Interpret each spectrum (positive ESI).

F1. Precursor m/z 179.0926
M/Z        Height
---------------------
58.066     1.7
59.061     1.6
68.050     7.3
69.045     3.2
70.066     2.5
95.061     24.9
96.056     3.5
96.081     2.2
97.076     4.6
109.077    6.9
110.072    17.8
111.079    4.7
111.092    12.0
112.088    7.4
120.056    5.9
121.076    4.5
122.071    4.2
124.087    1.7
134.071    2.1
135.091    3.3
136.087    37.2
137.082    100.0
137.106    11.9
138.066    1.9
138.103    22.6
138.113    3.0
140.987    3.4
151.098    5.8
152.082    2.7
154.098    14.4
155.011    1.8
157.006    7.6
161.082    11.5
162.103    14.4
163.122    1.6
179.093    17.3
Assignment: Ion C8H11N4O+, likely [M+H]+ of C8H10N4O; structure open. Elutes at 5.6 min.
Fragment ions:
- 179.093 C8H11N4O+ (precursor)
- 161.082 C8H9N4+ (H2O lost)
- 151.098 C7H11N4+ (CO lost)
- 137.082 C6H9N4+ (C2H2O lost)
- 136.087 C7H10N3+ (HNCO lost)
- 122.071 C6H8N3+ (C2H3NO lost)
- 121.076 C7H9N2+ (CH2N2O lost)
- 120.056 C6H6N3+ (C2H5NO lost)
- 112.088 C5H10N3+ (C3HNO lost)
- 111.092 C6H11N2+ (C2N2O lost)
- 110.072 C5H8N3+ (C3H3NO lost)
- 109.077 C6H9N2+ (C2H2N2O lost)
- 97.076 C5H9N2+ (C3H2N2O lost)
- 95.061 C5H7N2+ (C3H4N2O lost)
- 68.050 C4H6N+

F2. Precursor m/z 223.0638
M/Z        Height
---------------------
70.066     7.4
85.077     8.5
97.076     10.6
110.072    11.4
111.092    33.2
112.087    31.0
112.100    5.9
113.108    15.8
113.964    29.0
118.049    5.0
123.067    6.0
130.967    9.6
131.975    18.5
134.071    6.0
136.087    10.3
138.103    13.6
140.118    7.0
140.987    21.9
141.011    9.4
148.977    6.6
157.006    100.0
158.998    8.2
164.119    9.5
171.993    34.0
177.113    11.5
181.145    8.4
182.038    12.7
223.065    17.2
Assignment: Probably not a sample metabolite as such: iron adduct ion, FeC8H18NONa+. Elutes at 5.0 min.

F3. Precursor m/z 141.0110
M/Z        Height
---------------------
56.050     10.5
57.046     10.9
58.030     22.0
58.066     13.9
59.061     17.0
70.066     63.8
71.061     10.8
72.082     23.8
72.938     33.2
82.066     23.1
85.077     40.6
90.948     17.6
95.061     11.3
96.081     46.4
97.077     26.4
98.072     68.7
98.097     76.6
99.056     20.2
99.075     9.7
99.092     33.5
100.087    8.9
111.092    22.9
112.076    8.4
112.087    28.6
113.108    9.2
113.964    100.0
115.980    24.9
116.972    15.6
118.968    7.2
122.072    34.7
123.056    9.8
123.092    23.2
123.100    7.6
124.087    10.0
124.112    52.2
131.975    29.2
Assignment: Not annotated. Elutes at 5.5 min.

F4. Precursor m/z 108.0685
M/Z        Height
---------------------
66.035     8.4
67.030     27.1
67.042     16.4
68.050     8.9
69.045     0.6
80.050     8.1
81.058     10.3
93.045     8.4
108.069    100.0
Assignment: Losses from the precursor: HCN to 81.058. Low-mass fragments fit 67.030 C3H3N2+, 66.035 C4H4N+. Elutes at 5.6 min.

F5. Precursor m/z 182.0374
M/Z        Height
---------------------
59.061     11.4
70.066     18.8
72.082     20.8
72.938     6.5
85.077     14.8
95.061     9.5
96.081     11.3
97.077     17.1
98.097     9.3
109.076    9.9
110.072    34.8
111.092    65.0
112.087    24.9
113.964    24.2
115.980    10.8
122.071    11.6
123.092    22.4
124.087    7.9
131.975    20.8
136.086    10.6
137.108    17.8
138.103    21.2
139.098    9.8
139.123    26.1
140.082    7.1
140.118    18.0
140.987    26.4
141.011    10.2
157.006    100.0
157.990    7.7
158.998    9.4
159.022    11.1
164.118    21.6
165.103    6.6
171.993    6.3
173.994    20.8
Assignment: Low-mass fragments fit 70.066 C4H8N+. Elutes at 5.5 min.

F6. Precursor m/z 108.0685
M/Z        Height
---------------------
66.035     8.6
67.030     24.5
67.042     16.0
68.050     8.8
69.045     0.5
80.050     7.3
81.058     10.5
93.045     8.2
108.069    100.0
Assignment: Losses from the precursor: HCN to 81.058. Low-mass fragments fit 68.050 C4H6N+, 67.030 C3H3N2+, 66.035 C4H4N+. Elutes at 5.1 min.

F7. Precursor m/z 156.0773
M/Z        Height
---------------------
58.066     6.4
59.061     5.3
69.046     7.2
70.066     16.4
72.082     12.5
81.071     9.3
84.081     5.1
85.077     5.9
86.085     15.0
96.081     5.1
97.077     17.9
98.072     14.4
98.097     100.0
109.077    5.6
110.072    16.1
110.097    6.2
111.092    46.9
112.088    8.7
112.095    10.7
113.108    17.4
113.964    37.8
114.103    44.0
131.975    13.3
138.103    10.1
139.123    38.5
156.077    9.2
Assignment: Losses from the precursor: CH2O2 to 110.072. Low-mass fragments fit 85.077 C4H9N2+, 84.081 C5H10N+, 81.071 C6H9+, 72.082 C4H10N+, 70.066 C4H8N+, 69.046 C3H5N2+, 59.061 C2H7N2+, 58.066 C3H8N+. Elutes at 5.1 min.

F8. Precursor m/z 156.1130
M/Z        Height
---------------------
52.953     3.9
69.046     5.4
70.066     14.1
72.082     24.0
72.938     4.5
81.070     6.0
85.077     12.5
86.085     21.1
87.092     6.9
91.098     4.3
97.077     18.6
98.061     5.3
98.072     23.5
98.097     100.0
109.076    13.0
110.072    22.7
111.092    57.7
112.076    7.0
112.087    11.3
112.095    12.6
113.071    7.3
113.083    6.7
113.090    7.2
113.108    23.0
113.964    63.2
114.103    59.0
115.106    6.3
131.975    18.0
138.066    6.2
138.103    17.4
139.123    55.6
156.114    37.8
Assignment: Ion C7H14N3O+, likely [M+H]+ of C7H13N3O; structure open. Elutes at 5.5 min.
Fragment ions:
- 156.114 C7H14N3O+ (precursor)
- 138.103 C7H12N3+ (H2O lost)
- 114.103 C5H12N3+ (C2H2O lost)
- 113.108 C6H13N2+ (HNCO lost)
- 113.071 C5H9N2O+ (C2H5N lost)
- 112.087 C5H10N3+ (C2H4O lost)
- 111.092 C6H11N2+ (CH3NO lost)
- 110.072 C5H8N3+ (C2H6O lost)
- 109.076 C6H9N2+ (CH5NO lost)
- 98.097 C6H12N+ (CH2N2O lost)
- 98.072 C4H8N3+ (C3H6O lost)
- 98.061 C5H8NO+ (C2H6N2 lost)
- 97.077 C5H9N2+ (C2H5NO lost)
- 87.092 C4H11N2+ (C3H3NO lost)
- 85.077 C4H9N2+ (C3H5NO lost)
- 81.070 C6H9+ (CH5N3O lost)
- 72.082 C4H10N+ (C3H4N2O lost)
- 70.066 C4H8N+ (C3H6N2O lost)
- 69.046 C3H5N2+ (C4H9NO lost)

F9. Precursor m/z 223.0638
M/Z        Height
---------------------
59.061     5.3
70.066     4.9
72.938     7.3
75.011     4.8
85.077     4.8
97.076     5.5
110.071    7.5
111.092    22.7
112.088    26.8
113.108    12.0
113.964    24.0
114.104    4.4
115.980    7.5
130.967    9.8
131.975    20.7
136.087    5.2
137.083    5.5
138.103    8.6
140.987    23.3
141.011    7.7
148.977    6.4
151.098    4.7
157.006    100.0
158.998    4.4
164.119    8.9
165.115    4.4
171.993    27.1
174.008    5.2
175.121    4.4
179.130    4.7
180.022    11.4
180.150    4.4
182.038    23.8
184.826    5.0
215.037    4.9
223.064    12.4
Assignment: Probably not a sample metabolite as such: iron adduct ion, FeC8H18NONa+. Elutes at 5.5 min.

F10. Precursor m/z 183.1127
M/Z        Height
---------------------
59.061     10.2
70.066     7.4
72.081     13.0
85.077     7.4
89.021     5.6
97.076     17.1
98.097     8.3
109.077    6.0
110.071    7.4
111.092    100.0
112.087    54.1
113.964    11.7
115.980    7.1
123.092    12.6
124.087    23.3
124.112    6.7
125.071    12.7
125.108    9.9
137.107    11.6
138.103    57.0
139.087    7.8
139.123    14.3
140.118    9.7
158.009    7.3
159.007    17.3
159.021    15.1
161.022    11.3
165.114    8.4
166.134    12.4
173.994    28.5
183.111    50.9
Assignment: Ion C9H15N2O2+, likely [M+H]+ of C9H14N2O2; structure open. Elutes at 5.1 min.
Fragment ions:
- 139.123 C8H15N2+ (CO2 lost)
- 139.087 C7H11N2O+ (C2H4O lost)
- 137.107 C8H13N2+ (CH2O2 lost)
- 125.108 C7H13N2+ (C2H2O2 lost)
- 125.071 C6H9N2O+ (C3H6O lost)
- 124.112 C8H14N+ (CHNO2 lost)
- 123.092 C7H11N2+ (C2H4O2 lost)
- 111.092 C6H11N2+ (C3H4O2 lost)
- 109.077 C6H9N2+ (C3H6O2 lost)
- 98.097 C6H12N+ (C3H3NO2 lost)
- 97.076 C5H9N2+ (C4H6O2 lost)
- 85.077 C4H9N2+ (C5H6O2 lost)
- 72.081 C4H10N+
- 70.066 C4H8N+
- 59.061 C2H7N2+

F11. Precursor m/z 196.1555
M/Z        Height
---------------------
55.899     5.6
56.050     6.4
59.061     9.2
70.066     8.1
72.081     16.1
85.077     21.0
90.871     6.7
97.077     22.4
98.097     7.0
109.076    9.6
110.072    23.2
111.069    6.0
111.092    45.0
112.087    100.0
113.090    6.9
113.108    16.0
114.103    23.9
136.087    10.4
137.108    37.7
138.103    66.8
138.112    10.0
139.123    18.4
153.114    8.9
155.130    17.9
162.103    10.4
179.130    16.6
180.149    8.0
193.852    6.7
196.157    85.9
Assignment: Ion formula probably C9H18N5+. Elutes at 5.3 min.
Fragment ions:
- 196.157 C9H18N5+ (precursor)
- 179.130 C9H15N4+ (NH3 lost)
- 155.130 C7H15N4+ (C2H3N lost)
- 153.114 C7H13N4+ (C2H5N lost)
- 139.123 C8H15N2+ (CH3N3 lost)
- 138.103 C7H12N3+ (C2H6N2 lost)
- 137.108 C8H13N2+ (CH5N3 lost)
- 136.087 C7H10N3+ (C2H8N2 lost)
- 114.103 C5H12N3+ (C4H6N2 lost)
- 113.108 C6H13N2+ (C3H5N3 lost)
- 112.087 C5H10N3+ (C4H8N2 lost)
- 111.092 C6H11N2+ (C3H7N3 lost)
- 110.072 C5H8N3+ (C4H10N2 lost)
- 109.076 C6H9N2+ (C3H9N3 lost)
- 98.097 C6H12N+ (C3H6N4 lost)
- 97.077 C5H9N2+ (C4H9N3 lost)
- 85.077 C4H9N2+
- 72.081 C4H10N+
- 70.066 C4H8N+
- 59.061 C2H7N2+
- 56.050 C3H6N+

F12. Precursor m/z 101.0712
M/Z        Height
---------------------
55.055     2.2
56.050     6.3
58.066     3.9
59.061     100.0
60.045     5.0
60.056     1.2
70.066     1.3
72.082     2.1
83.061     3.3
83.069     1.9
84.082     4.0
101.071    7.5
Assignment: Ion C4H9N2O+, likely [M+H]+ of C4H8N2O; structure open. Elutes at 5.3 min.
Fragment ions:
- 101.071 C4H9N2O+ (precursor)
- 60.045 C2H6NO+ (C2H3N lost)
- 59.061 C2H7N2+ (C2H2O lost)
- 56.050 C3H6N+ (CH3NO lost)

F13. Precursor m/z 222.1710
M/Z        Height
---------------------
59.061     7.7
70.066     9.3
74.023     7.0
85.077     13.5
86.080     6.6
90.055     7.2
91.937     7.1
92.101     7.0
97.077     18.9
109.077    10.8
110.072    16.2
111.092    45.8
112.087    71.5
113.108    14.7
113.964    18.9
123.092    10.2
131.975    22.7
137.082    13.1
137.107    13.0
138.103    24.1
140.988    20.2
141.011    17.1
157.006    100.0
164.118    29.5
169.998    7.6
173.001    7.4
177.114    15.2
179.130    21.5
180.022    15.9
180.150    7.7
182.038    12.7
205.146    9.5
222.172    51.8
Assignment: Losses from the precursor: C2H7N to 177.114. Low-mass fragments fit 113.108 C6H13N2+, 90.055 C3H8NO2+, 85.077 C4H9N2+, 59.061 C2H7N2+. Elutes at 5.1 min.

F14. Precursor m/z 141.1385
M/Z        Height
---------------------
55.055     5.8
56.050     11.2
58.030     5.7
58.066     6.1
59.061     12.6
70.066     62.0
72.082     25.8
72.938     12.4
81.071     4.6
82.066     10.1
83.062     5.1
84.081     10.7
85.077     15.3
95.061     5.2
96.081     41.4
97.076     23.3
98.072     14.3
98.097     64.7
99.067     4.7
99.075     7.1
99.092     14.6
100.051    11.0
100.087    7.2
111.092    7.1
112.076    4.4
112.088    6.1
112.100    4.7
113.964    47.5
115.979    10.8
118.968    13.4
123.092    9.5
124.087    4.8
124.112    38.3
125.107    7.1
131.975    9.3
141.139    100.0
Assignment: Ion C8H17N2+, likely [M+H]+ of C8H16N2; structure open. Elutes at 5.2 min.
Fragment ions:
- 141.139 C8H17N2+ (precursor)
- 125.107 C7H13N2+ (CH4 lost)
- 124.112 C8H14N+ (NH3 lost)
- 111.092 C6H11N2+ (C2H6 lost)
- 99.092 C5H11N2+ (C3H6 lost)
- 98.097 C6H12N+ (C2H5N lost)
- 97.076 C5H9N2+ (C3H8 lost)
- 96.081 C6H10N+ (C2H7N lost)
- 85.077 C4H9N2+ (C4H8 lost)
- 84.081 C5H10N+ (C3H7N lost)
- 83.062 C4H7N2+ (C4H10 lost)
- 82.066 C5H8N+ (C3H9N lost)
- 81.071 C6H9+ (C2H8N2 lost)
- 72.082 C4H10N+ (C4H7N lost)
- 70.066 C4H8N+ (C4H9N lost)
- 59.061 C2H7N2+ (C6H10 lost)
- 58.066 C3H8N+ (C5H9N lost)
- 56.050 C3H6N+ (C5H11N lost)
- 55.055 C4H7+ (C4H10N2 lost)

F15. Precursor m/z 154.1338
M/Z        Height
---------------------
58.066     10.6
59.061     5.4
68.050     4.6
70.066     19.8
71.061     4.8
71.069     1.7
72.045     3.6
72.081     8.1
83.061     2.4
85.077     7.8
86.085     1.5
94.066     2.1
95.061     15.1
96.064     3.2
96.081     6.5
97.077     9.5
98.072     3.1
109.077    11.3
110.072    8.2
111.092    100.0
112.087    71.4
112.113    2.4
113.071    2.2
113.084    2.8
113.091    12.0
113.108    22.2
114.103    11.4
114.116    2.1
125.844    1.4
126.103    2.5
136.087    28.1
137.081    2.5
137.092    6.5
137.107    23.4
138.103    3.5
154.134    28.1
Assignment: Ion C8H16N3+, likely [M+H]+ of C8H15N3; structure open. Elutes at 5.3 min.
Fragment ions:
- 154.134 C8H16N3+ (precursor)
- 137.107 C8H13N2+ (NH3 lost)
- 114.103 C5H12N3+ (C3H4 lost)
- 113.108 C6H13N2+ (C2H3N lost)
- 112.087 C5H10N3+ (C3H6 lost)
- 111.092 C6H11N2+ (C2H5N lost)
- 110.072 C5H8N3+ (C3H8 lost)
- 109.077 C6H9N2+ (C2H7N lost)
- 97.077 C5H9N2+ (C3H7N lost)
- 96.081 C6H10N+ (C2H6N2 lost)
- 95.061 C5H7N2+ (C3H9N lost)
- 85.077 C4H9N2+ (C4H7N lost)
- 72.081 C4H10N+ (C4H6N2 lost)
- 71.061 C3H7N2+ (C5H9N lost)
- 70.066 C4H8N+ (C4H8N2 lost)
- 68.050 C4H6N+ (C4H10N2 lost)
- 59.061 C2H7N2+ (C6H9N lost)
- 58.066 C3H8N+ (C5H8N2 lost)

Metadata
Acquired on: Q Exactive
Run type: blank
Data set: samples run for paper
